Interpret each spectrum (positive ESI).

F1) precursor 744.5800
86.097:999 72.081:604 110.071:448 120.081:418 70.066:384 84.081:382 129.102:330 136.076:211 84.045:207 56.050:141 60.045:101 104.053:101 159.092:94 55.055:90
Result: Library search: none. No confident formula. Low-mass fragments fit 159.092 C10H11N2+, 136.076 C8H10NO+, 129.102 C6H13N2O+, 120.081 C8H10N+, 110.071 C5H8N3+, 86.097 C5H12N+, 84.081 C5H10N+, 84.045 C4H6NO+, 72.081 C4H10N+, 70.066 C4H8N+, 60.045 C2H6NO+, 56.050 C3H6N+, 55.055 C4H7+. Commonly read as 136.076 (tyrosine immonium), 120.081 (phenylalanine immonium), 110.071 (histidine immonium), though other structures fit. tR 303 s.

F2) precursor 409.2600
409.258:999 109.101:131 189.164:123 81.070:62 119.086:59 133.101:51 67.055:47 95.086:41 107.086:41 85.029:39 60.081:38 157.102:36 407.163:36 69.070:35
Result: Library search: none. Candidate ion formulas, none certain: C24H33N4O2+ (84% of fragment height). The first would be C24H32N4O2 as [M+H]+. Under C24H33N4O2+: assigned ions: 189.164 C14H21+, 157.102 C12H13+, 133.101 C10H13+, 119.086 C9H11+, 109.101 C8H13+, 107.086 C8H11+, 95.086 C7H11+, 85.029 C4H5O2+, 81.070 C6H9+, 69.070 C5H9+, 67.055 C5H7+, 60.081 C3H10N+. tR 304 s.

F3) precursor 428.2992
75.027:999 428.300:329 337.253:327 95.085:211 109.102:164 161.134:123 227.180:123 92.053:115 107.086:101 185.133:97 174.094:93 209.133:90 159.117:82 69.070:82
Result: Ion formula probably C23H42NO6+. A better scan would help confirm this. tR 305 s.

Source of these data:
Sample origin: Mus musculus
Acquired on: Q Exactive
Preparation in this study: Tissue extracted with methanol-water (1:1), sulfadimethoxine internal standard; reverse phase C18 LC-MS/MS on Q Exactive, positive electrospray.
Sample metadata: extract: methanol-water (1:1); method: reverse phase C18, positive ESI, Q Exactive; material: ileum
Data set: ABX 3D Mouse Plates 1-16
